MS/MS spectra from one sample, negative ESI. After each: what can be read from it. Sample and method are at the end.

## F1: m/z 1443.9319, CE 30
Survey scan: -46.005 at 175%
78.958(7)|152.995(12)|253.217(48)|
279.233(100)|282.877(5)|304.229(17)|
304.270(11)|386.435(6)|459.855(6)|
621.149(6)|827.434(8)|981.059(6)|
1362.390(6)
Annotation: Tentative composition C79H138NaO17P2-. Likely class: Glycerophospholipids. Another ion of the same compound would help confirm this. Confidence 0.79. Retention 482 s.

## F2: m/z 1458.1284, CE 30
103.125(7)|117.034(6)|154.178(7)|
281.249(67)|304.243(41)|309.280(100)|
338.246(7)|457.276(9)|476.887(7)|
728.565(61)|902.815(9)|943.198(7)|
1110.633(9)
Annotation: Probably PE O-36:2, C41H80NO7P, as [2M-H]-. Another ion of the same compound would help confirm this. Confidence 0.82. Retention 387 s.

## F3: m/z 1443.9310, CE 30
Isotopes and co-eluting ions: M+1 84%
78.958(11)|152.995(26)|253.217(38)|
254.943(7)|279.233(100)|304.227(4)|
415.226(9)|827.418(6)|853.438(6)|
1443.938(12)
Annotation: Tentative composition C79H138NaO17P2-. Likely class: Glycerophospholipids. Another ion of the same compound would help confirm this. Confidence 0.79. Retention 486 s.

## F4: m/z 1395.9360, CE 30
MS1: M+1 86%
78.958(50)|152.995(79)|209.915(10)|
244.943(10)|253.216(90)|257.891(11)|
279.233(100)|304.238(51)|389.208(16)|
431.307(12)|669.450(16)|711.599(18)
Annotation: Fragments: 279.233 C18H31O2-, 253.216 C16H29O2-, 152.995 C3H6O5P-. Tentative composition C77H137O17P2-. Confidence 0.53. Retention 478 s.

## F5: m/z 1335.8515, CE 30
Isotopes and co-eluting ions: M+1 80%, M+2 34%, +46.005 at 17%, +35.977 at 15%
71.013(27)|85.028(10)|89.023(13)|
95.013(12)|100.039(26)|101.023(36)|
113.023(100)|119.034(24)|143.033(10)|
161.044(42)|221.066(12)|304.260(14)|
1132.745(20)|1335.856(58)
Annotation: Ion C68H123N2O23-, likely [M-H]- of C68H124N2O23; structure open. Retention 371 s.

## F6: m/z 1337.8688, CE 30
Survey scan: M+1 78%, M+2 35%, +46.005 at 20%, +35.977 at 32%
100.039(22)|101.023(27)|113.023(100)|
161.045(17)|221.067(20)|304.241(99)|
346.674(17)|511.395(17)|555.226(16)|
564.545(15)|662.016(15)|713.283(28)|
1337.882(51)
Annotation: Peaks explained: 113.023 C5H5O3-, 101.023 C4H5O3-. Tentative composition C68H125N2O23-. Confidence 0.58. Retention 408 s.
Structure candidates, most likely first: Gb4Cer d18:1/24:0, CCCCCCCCCCCCCC=CC(O)C(COC1OC(CO)C(OC2OC(CO)C(OC3OC(CO)C(O)C(OC4OC(CO)C(O)C(O)C4NC(C)=O)C3O)C(O)C2O)C(O)C1O)NC(=O)CCCCCCCCCCCCCCCCCCCCCCC as [M-H]-, p=17%; GA1 d20:1/22:0, CCCCCCCCCCCCCCCC=CC(O)C(COC1OC(CO)C(OC2OC(CO)C(OC3OC(CO)C(O)C(OC4OC(CO)C(O)C(O)C4O)C3NC(C)=O)C(O)C2O)C(O)C1O)NC(=O)CCCCCCCCCCCCCCCCCCCCC as [M-H]-, p=6%; iGb4Cer d18:1/24:0, CCCCCCCCCCCCCC=CC(O)C(COC1OC(CO)C(OC2OC(CO)C(O)C(OC3OC(CO)C(O)C(OC4OC(CO)C(O)C(O)C4NC(C)=O)C3O)C2O)C(O)C1O)NC(=O)CCCCCCCCCCCCCCCCCCCCCCC as [M-H]-, p=5%; GA1 d18:1/24:0, CCCCCCCCCCCCCC=CC(O)C(COC1OC(CO)C(OC2OC(CO)C(OC3OC(CO)C(O)C(OC4OC(CO)C(O)C(O)C4O)C3NC(C)=O)C(O)C2O)C(O)C1O)NC(=O)CCCCCCCCCCCCCCCCCCCCCCC as [M-H]-, p=5%; GM3 d18:1/26:0, CCCCCCCCCCCCCC=CC(O)C(COC1OC(CO)C(OC2OC(CO)C(O)C(OC3(C(=O)O)CC(O)C(NC(C)=O)C(C(O)C(O)CO)O3)C2O)C(O)C1O)NC(=O)CCCCCCCCCCCCCCCCCCCCCCCCC as [M+HCOO]-, p=4%; other, p=63%

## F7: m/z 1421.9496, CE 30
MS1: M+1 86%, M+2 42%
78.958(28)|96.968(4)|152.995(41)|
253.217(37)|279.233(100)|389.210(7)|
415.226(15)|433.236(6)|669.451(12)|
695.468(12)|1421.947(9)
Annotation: Peaks explained: 279.233 C18H31O2-, 253.217 C16H29O2-, 152.995 C3H6O5P-. Ion C79H139O17P2-, likely [M-H]- of C79H140O17P2; structure open. Likely class: Glycerophospholipids. Confidence 0.73. Retention 483 s.

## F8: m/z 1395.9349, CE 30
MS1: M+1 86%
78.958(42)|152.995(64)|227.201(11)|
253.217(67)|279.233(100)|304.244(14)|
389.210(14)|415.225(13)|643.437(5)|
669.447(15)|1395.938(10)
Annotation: Fragments: 279.233 C18H31O2-, 253.217 C16H29O2-. Tentative composition C77H137O17P2-. Confidence 0.53. Retention 480 s.

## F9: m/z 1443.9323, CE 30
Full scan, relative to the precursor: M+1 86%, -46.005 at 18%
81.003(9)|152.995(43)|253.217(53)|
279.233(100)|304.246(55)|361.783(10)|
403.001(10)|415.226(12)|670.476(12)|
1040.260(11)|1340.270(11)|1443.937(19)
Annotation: Tentative composition C79H138NaO17P2-. Likely class: Glycerophospholipids. Another ion of the same compound would help confirm this. Confidence 0.79. Retention 489 s.

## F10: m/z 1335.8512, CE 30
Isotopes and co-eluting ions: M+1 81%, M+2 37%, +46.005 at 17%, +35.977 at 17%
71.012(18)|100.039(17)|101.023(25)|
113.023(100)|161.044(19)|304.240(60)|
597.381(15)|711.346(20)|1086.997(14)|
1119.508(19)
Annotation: Tentative composition C68H123N2O23-. Retention 369 s.

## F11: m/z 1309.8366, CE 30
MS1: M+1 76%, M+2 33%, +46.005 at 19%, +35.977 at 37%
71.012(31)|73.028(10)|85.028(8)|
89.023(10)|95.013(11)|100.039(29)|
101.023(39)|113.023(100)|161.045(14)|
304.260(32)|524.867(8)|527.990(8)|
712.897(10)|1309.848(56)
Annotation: Ion C66H121N2O23-, likely [M-H]- of C66H122N2O23; structure open. Retention 374 s.

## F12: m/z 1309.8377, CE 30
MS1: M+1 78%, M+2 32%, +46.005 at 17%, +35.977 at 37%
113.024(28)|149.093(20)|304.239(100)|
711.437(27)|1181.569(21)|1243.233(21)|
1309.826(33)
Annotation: Fragments: 149.093 C5H13N2O3-, 113.024 C5H5O3-. Tentative composition C66H121N2O23-. Confidence 0.55. Retention 376 s.
Structure candidates for C66H122N2O23 [M-H]-, most likely first: Gb4Cer d18:1/22:0, CCCCCCCCCCCCCC=CC(O)C(COC1OC(CO)C(OC2OC(CO)C(OC3OC(CO)C(O)C(OC4OC(CO)C(O)C(O)C4NC(C)=O)C3O)C(O)C2O)C(O)C1O)NC(=O)CCCCCCCCCCCCCCCCCCCCC, p=10%; Gb4Cer d18:0/22:1, CCCCCCCCC=CCCCCCCCCCCCC(=O)NC(COC1OC(CO)C(OC2OC(CO)C(OC3OC(CO)C(O)C(OC4OC(CO)C(O)C(O)C4NC(C)=O)C3O)C(O)C2O)C(O)C1O)C(O)CCCCCCCCCCCCCCC, p=4%; iGb4Cer d18:1/22:0, CCCCCCCCCCCCCC=CC(O)C(COC1OC(CO)C(OC2OC(CO)C(O)C(OC3OC(CO)C(O)C(OC4OC(CO)C(O)C(O)C4NC(C)=O)C3O)C2O)C(O)C1O)NC(=O)CCCCCCCCCCCCCCCCCCCCC, p=4%; iGb4Cer d18:0/22:1, CCCCCCCCC=CCCCCCCCCCCCC(=O)NC(COC1OC(CO)C(OC2OC(CO)C(O)C(OC3OC(CO)C(O)C(OC4OC(CO)C(O)C(O)C4NC(C)=O)C3O)C2O)C(O)C1O)C(O)CCCCCCCCCCCCCCC, p=3%; other, p=79%

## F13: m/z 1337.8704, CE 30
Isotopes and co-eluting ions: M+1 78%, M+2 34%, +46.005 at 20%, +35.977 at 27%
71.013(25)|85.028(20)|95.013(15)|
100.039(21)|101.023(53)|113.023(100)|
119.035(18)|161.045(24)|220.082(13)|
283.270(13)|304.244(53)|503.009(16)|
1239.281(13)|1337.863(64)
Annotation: Fragment formulas: 220.082 C8H14NO6-, 161.045 C6H9O5-, 119.035 C4H7O4-, 95.013 C5H3O2-. Tentative composition C68H125N2O23-. Retention 413 s.

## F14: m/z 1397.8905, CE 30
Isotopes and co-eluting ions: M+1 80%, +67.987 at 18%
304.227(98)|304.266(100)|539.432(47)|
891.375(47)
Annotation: Tentative composition C70H129N2O25-. Another ion of the same compound would help confirm this. Confidence 0.69. Retention 409 s.

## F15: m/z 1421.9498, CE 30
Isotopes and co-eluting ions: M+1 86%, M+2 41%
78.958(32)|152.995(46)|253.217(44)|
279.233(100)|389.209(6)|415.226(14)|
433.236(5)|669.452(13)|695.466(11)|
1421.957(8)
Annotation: Ion C79H139O17P2-, likely [M-H]- of C79H140O17P2; structure open. Likely class: Glycerophospholipids. Confidence 0.73. Retention 488 s.

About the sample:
Organism or sample type: Homo sapiens
Acquired on: Thermo Q Exactive HF hybrid Orbitrap
Preparation in this study: Cells extracted with methanol/MTBE; reversed-phase CSH C18 UHPLC with Q Exactive HF Orbitrap, positive and negative ESI; MS-DIAL processing.
Sample metadata: time: 6 days; genotype: HADHA knockout; treatment: fatty acid supplementation; mass range: highmz; method: reversed phase C18, negative mode; material: iPSC-derived cardiomyocytes
Study: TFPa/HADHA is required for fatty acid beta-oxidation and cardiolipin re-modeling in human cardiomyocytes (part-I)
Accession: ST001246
